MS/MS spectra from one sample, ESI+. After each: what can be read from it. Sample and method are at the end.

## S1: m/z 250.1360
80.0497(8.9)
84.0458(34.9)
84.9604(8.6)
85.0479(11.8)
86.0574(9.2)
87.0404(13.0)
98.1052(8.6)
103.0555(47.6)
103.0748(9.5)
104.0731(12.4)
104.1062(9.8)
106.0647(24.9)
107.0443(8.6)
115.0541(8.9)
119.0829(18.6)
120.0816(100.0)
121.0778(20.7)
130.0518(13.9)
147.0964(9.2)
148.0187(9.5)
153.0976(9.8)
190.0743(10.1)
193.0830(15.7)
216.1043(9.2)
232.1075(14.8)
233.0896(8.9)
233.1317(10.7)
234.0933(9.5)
Ion formula probably C16H16N3+. Retention 384 s.
Assigned peaks: 80.0497: C5H6N+; 103.0555: C8H7+; 106.0647: C7H8N+; 115.0541: C9H7+; 120.0816: C8H10N+; 121.0778: C7H9N2+
Candidates for C16H15N3 [M+H]+, with the chance of each: epinastine, NC1=NCC2c3ccccc3Cc3ccccc3N12, p=30%; not listed, p=70%

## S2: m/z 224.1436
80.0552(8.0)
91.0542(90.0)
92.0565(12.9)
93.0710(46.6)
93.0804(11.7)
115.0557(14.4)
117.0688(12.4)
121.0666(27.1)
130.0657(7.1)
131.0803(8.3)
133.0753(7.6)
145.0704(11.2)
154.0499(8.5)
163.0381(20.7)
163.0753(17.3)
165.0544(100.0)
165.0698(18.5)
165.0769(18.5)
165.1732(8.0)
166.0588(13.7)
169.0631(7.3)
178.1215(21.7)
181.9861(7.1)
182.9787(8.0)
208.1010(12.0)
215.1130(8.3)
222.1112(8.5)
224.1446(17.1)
Mass differences fit C3H9N to 165.0698. By mass alone: 93.0710 C7H9+. Retention 361 s.

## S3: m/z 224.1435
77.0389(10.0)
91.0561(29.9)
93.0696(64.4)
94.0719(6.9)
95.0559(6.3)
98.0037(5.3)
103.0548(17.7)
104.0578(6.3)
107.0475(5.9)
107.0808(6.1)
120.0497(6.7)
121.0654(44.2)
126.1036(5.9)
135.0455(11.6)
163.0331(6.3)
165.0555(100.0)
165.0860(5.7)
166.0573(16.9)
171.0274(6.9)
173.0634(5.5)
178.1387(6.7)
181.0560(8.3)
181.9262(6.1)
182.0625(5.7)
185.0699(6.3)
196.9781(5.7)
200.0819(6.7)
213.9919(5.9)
Tentative formulas, best first: C8H22N3O2S+ 0.37. Retention 416 s.

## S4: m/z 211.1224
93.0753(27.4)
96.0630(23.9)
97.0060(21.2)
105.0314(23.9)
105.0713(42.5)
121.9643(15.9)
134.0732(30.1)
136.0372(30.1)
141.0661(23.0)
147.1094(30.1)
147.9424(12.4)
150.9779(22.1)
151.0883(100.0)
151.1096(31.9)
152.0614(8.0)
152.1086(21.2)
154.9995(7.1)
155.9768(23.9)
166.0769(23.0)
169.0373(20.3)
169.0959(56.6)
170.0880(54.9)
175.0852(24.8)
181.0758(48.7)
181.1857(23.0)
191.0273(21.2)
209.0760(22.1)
Ion formula probably C9H15N4O2+. A better scan would help confirm this. Much of the strong signal is not assigned to this ion. Retention 449 s.

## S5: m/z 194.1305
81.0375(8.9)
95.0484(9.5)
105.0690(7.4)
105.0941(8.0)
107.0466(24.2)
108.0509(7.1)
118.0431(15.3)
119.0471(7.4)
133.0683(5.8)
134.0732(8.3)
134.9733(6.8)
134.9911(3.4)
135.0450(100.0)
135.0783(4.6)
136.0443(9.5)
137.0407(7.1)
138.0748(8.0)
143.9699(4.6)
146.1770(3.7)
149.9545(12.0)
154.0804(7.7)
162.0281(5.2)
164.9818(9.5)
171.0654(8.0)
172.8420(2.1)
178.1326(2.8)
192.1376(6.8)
Ion formula probably C10H16N3O+. The call may need more than this one scan. Much of the strong signal is not assigned to this ion. Retention 453 s.

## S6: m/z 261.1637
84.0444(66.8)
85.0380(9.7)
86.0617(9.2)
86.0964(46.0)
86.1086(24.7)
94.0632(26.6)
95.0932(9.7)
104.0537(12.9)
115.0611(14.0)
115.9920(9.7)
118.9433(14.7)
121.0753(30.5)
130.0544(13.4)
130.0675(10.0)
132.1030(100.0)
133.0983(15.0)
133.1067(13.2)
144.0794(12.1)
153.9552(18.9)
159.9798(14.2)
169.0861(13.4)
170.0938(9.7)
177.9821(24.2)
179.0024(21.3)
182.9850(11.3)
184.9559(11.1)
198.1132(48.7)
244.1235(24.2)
Ion C15H21N2O2+, likely [M+H]+ of C15H20N2O2; structure open. A better scan would help confirm this. Retention 381 s.
Assigned peaks: 84.0444: C4H6NO+; 85.0380: C3H5N2O+; 86.0617: C4H8NO+; 86.0964: C5H12N+; 121.0753: C7H9N2+; 132.1030: C6H14NO2+; 133.0983: C5H13N2O2+; 144.0794: C10H10N+

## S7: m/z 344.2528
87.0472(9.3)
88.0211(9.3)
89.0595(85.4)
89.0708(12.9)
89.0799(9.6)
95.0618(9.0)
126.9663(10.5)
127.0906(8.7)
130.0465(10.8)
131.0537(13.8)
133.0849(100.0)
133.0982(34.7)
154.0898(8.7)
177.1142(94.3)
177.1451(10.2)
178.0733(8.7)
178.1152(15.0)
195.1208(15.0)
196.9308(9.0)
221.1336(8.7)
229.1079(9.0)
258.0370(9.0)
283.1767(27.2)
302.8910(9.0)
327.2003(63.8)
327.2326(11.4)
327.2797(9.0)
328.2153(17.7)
By mass alone: 95.0618 C5H7N2+, 89.0708 C3H9N2O+, 89.0595 C4H9O2+. Possible markers: 89.0595 (polyethylene glycol unit). Retention 415 s.

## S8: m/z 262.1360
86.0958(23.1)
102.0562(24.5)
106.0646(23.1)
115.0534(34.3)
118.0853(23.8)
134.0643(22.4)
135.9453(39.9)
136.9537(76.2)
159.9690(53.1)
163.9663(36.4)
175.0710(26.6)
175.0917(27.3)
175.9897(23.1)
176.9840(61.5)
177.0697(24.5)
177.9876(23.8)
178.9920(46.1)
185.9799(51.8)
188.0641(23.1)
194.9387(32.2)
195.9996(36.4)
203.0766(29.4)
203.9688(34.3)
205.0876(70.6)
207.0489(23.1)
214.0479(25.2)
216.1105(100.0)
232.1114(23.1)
By mass alone: 118.0853 C5H12NO2+, 102.0562 C4H8NO2+, 86.0958 C5H12N+. Possible markers: 86.0958 (leucine or isoleucine immonium). Retention 377 s.

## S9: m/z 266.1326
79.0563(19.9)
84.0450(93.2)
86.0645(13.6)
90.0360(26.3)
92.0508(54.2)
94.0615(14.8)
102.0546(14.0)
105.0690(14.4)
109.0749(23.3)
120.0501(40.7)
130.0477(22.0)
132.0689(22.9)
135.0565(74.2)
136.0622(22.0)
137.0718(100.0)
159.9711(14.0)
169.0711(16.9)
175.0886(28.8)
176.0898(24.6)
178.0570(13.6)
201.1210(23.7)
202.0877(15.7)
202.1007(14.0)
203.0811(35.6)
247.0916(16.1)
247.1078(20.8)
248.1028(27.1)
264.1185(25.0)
By mass alone: 102.0546 C4H8NO2+, 84.0450 C4H6NO+. Possible markers: 84.0450 (glutamate or glutamine fragment). Retention 441 s.

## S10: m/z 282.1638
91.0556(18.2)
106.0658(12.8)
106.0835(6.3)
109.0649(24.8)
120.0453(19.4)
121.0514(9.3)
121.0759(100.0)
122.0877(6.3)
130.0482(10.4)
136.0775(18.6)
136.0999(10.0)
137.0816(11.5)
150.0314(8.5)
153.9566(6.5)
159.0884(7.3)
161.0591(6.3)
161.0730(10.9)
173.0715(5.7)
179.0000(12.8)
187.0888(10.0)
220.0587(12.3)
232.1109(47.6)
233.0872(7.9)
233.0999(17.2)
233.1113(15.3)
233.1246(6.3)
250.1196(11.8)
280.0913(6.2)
Tentative formulas, best first: C17H20N3O+ 0.33. Retention 352 s.

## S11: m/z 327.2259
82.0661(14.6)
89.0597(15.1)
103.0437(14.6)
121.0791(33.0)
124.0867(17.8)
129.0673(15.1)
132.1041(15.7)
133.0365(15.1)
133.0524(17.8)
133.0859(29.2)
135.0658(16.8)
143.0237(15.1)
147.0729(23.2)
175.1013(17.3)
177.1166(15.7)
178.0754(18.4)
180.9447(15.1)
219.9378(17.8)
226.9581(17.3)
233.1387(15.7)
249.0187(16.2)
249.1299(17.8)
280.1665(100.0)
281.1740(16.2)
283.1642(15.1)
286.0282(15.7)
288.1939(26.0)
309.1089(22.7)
By mass alone: 89.0597 C4H9O2+, 82.0661 C5H8N+. Possible markers: 89.0597 (polyethylene glycol unit). Retention 415 s.

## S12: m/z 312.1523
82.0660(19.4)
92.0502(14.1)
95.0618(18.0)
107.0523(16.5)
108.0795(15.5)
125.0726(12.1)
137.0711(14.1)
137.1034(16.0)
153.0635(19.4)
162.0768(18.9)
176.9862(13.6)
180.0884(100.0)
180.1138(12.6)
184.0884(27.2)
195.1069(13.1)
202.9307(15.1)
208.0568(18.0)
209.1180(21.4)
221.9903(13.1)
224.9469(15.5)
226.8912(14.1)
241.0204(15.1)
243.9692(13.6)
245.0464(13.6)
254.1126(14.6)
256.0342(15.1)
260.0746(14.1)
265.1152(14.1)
By mass alone: 95.0618 C5H7N2+, 82.0660 C5H8N+. Retention 352 s.

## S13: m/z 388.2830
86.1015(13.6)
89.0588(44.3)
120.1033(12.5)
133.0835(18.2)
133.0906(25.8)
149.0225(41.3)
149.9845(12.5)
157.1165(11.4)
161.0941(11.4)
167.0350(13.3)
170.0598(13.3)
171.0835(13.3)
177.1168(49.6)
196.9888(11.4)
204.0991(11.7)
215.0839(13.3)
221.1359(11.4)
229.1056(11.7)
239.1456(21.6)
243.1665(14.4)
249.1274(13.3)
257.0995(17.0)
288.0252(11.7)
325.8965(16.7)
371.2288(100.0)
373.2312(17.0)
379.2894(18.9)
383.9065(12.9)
By mass alone: 120.1033 C5H14NO2+, 89.0588 C4H9O2+. Possible markers: 89.0588 (polyethylene glycol unit). Retention 432 s.

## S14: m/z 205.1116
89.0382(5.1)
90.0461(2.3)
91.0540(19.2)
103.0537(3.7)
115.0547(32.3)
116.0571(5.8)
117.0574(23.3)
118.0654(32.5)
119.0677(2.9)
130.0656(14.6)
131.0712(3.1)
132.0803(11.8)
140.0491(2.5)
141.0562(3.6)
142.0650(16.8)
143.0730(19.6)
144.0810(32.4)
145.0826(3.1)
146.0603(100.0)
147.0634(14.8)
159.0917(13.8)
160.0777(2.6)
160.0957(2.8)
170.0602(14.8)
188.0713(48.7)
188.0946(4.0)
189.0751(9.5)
Reads as calcium adduct ion (CaC6H19N3O2+). Retention 368 s.

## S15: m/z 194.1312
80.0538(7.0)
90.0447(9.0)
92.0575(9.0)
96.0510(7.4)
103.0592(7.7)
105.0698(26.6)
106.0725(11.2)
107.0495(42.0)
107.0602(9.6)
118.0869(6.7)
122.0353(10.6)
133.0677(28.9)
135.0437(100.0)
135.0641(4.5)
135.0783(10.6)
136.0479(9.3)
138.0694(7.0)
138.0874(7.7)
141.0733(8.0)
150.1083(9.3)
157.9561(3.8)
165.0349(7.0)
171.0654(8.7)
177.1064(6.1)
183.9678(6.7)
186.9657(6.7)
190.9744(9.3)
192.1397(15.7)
Tentative formulas, best first: C10H16N3O+ 0.58. Top candidate: [M+H]+ of C10H15N3O. Assuming C10H16N3O+: fragments: 122.0353 C5H4N3O+, 107.0602 C6H7N2+, 107.0495 C7H7O+, 105.0698 C8H9+. Retention 410 s.

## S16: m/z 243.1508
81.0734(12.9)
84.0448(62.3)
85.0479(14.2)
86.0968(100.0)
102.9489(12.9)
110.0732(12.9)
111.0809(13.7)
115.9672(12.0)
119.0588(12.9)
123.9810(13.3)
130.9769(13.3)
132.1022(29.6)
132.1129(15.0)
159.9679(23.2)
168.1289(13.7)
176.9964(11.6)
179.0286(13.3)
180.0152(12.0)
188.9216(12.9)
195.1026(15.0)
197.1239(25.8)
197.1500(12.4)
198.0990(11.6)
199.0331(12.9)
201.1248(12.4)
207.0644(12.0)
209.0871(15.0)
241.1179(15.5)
By mass alone: 86.0968 C5H12N+. Possible markers: 86.0968 (leucine or isoleucine immonium). Tentative formulas, best first: C15H19N2O+ 0.27. Retention 430 s.

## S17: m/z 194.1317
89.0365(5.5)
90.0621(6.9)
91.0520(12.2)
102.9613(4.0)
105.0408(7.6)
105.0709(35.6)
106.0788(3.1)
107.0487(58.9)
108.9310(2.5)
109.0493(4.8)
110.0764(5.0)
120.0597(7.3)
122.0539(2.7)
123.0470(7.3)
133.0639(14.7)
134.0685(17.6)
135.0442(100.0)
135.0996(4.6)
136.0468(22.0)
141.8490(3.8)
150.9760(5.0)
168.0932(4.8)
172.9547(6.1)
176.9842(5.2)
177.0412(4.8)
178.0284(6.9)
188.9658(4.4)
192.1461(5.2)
Ion formula probably C10H16N3O+. The call may need more than this one scan. Much of the strong signal is not assigned to this ion. Retention 380 s.

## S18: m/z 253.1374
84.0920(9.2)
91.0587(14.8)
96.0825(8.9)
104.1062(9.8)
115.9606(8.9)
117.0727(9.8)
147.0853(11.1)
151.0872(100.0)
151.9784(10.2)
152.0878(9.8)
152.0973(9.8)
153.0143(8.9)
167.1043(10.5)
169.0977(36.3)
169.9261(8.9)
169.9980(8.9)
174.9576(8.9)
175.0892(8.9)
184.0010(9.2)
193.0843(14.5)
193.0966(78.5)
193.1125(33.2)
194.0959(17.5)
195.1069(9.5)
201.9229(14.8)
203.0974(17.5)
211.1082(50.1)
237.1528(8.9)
Mass differences fit C2H4O2 to 193.1125. By mass alone: 104.1062 C5H14NO+, 96.0825 C6H10N+. Retention 450 s.

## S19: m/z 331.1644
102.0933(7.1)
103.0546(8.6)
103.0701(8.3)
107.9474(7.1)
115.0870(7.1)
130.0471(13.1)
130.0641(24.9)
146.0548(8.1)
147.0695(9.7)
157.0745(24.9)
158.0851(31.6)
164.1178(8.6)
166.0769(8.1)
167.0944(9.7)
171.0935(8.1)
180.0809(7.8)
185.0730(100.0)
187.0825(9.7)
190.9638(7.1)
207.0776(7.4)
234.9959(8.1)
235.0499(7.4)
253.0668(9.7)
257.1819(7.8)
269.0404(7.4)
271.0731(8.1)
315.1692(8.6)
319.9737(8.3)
By mass alone: 115.0870 C5H11N2O+, 102.0933 C5H12NO+. Retention 403 s.
